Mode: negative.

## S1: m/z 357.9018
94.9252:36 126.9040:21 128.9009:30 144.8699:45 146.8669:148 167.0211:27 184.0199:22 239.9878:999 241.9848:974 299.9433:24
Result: Reads as inorganic or metal-containing ion. Estimated probability 0.65.

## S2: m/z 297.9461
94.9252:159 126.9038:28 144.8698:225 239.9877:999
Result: Reads as inorganic or metal-containing ion. Estimated probability 0.65.

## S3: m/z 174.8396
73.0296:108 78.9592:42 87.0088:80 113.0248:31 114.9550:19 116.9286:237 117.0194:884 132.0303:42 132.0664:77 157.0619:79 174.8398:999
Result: Formula: undetermined. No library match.

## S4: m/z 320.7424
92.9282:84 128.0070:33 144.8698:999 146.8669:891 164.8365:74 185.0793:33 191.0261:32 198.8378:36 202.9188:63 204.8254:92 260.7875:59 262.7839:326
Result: Reads as inorganic or metal-containing ion. Estimated probability 0.65.

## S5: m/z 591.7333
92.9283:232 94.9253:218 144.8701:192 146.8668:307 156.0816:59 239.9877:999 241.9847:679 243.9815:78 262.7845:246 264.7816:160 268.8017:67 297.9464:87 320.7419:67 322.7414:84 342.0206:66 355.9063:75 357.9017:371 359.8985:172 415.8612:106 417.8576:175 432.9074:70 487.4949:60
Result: Reads as inorganic or metal-containing ion. Estimated probability 0.65.

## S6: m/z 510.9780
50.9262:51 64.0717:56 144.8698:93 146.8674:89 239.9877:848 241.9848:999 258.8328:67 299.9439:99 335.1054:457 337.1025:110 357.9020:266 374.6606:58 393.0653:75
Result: Reads as inorganic or metal-containing ion. Estimated probability 0.65.

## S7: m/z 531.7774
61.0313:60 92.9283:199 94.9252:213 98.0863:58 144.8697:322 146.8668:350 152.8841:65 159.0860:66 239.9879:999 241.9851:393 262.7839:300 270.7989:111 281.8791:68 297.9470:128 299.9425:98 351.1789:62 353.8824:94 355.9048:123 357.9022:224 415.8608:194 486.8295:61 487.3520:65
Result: Reads as inorganic or metal-containing ion. Estimated probability 0.65.

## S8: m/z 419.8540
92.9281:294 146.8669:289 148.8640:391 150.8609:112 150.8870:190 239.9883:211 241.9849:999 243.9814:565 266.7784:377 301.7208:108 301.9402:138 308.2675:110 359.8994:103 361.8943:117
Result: Reads as inorganic or metal-containing ion. Estimated probability 0.65.
